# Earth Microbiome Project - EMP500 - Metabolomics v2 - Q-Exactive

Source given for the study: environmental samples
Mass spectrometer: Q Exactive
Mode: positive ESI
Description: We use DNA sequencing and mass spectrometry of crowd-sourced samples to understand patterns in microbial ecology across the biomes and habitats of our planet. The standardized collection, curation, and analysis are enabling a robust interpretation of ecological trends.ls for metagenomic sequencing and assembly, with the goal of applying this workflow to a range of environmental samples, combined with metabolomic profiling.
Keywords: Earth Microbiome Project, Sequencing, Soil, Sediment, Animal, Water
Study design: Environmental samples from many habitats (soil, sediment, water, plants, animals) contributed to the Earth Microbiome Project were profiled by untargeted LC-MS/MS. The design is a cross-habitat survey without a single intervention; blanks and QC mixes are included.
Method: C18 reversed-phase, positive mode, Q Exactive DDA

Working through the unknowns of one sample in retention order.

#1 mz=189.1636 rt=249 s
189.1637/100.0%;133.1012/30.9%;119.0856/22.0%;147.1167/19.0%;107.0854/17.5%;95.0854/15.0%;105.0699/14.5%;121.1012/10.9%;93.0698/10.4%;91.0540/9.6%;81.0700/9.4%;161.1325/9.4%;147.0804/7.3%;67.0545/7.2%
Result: Losses from the precursor: C2H4 to 161.1325, C3H6 to 147.1167. Small ions: 161.1325 C12H17+, 147.1167 C11H15+, 119.0856 C9H11+, 107.0854 C8H11+, 105.0699 C8H9+, 95.0854 C7H11+, 93.0698 C7H9+, 91.0540 C7H7+, 81.0700 C6H9+, 67.0545 C5H7+. Often a marker: 91.0540 (benzyl or tropylium); isomers are possible.

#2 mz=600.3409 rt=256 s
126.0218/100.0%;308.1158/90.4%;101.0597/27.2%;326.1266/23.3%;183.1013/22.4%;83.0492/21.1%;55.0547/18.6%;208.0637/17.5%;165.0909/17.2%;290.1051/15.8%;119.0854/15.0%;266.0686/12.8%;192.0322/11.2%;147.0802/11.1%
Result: Small ions: 119.0854 C9H11+, 101.0597 C5H9O2+, 83.0492 C5H7O+, 55.0547 C4H7+. Candidate ion formulas, none certain: C27H54NO11S+ (100% of fragment height).

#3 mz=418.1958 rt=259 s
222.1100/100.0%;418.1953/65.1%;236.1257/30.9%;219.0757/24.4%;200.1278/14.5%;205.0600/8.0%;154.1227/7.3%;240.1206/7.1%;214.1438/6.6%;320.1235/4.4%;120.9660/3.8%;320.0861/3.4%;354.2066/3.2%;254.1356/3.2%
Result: Small ions: 154.1227 C9H16NO+. Candidate ion formulas, none certain: C17H34NNaO7P+ (93% of fragment height).
